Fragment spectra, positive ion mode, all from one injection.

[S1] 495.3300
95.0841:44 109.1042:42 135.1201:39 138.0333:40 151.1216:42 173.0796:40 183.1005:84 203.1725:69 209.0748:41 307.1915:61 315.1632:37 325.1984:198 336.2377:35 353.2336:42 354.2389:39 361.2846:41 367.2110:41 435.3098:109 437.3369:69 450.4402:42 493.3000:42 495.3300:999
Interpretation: Mass differences fit C2H4O2 to 435.3098. No confident formula. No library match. Elutes at 442 s.

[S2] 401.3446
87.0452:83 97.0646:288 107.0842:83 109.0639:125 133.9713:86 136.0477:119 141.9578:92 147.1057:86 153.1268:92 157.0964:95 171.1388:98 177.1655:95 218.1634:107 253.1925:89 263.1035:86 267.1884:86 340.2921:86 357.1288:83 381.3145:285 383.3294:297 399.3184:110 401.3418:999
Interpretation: By mass alone: 97.0646 C6H9O+. No confident formula. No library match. Elutes at 442 s.

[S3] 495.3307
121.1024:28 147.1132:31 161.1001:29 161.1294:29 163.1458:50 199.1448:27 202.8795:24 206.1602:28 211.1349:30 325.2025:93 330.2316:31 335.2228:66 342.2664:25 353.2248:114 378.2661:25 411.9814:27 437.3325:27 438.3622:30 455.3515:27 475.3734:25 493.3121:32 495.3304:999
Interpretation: Tentative composition C26H48NaO7+. Another ion of the same compound would help confirm this. Elutes at 444 s.

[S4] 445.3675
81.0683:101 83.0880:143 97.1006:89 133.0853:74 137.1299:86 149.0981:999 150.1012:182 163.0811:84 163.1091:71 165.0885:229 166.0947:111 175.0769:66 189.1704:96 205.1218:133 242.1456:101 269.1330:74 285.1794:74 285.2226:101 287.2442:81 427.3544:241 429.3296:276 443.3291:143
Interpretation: The ion is C29H49O3+. Much of the strong signal is not assigned to this ion. Elutes at 446 s.

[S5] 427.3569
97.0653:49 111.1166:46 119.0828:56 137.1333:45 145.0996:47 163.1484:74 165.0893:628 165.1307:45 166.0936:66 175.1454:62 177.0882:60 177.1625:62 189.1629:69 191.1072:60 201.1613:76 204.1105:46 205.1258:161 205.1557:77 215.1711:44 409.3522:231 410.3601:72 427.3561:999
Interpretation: C29H47O2+; most likely C29H46O2 as [M+H]+. No structure assigned. Elutes at 446 s.

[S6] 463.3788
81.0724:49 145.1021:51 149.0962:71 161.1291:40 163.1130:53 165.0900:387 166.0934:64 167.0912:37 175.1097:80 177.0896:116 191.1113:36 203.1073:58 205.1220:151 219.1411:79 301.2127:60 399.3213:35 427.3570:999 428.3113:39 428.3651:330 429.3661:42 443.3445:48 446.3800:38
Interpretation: Mass differences fit 2 H2O to 427.3570. Tentative composition C29H51O4+. A better scan would help confirm this. Confidence 0.89. Elutes at 446 s.

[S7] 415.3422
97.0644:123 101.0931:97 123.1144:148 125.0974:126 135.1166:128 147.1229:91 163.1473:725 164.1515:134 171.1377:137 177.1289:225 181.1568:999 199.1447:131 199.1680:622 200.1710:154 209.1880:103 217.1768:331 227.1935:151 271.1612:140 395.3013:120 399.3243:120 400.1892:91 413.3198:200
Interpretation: Fragments: 199.1680 C12H23O2+, 171.1377 C10H19O2+, 163.1473 C12H19+. Tentative composition C24H47O5+. Much of the strong signal is not assigned to this ion. Elutes at 447 s.

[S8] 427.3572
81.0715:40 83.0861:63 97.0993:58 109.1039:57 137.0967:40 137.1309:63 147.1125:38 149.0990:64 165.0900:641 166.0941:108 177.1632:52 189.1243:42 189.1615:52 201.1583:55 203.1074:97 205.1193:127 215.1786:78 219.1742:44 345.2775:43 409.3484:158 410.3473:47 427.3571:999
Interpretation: Fragment formulas: 345.2775 C23H37O2+, 219.1742 C15H23O+, 215.1786 C16H23+, 177.1632 C13H21+, 165.0900 C10H13O2+, 83.0861 C6H11+. C29H47O2+; most likely C29H46O2 as [M+H]+. No structure assigned. Likely class: Prenol lipids. Confidence 0.84. Elutes at 447 s.
Candidates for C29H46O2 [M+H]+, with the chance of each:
- CC(C)=CCCC(C)=CCCC(C)CCCC1(C)CCc2c(C)c(O)c(C)c(C)c2O1: 0.29
- Cc1c(C)c2c(c(C)c1O)CCC(C)(CCCC(C)CC=CC(C)C=CCC(C)C)O2: 0.15
- C=CC(C(C)CCC=C(C)CCCC(C)C)C1(C)CCc2c(C)c(O)c(C)c(C)c2O1: 0.07
- not listed: 0.49

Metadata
Source: Homo sapiens
Mass spectrometer: maXis
Study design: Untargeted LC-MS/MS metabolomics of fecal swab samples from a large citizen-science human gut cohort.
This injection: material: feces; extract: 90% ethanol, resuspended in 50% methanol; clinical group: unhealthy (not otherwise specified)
Data set: AmericanGut3K dataset
